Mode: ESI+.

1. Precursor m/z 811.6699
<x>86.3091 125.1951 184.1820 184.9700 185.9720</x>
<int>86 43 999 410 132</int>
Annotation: Probably SM 42:3;O2, C47H91N2O6P, as [M+H]+. Another ion of the same compound would help confirm this. Estimated probability 0.70. RT 28.7 min.

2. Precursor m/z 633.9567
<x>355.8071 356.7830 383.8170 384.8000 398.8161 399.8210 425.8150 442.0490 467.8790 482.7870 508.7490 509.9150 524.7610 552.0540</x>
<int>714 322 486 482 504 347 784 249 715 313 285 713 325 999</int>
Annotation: Reads as inorganic or metal-containing ion. Estimated probability 0.65. RT 28.7 min.

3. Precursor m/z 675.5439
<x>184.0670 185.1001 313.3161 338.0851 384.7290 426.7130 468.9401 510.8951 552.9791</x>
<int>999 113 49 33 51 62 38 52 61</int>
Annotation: The ion is C37H76N2O6P+. Much of the strong signal is not assigned to this ion. RT 28.7 min.

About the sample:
Sample origin: Homo sapiens
Instrument: Orbitrap Eclipse
Preparation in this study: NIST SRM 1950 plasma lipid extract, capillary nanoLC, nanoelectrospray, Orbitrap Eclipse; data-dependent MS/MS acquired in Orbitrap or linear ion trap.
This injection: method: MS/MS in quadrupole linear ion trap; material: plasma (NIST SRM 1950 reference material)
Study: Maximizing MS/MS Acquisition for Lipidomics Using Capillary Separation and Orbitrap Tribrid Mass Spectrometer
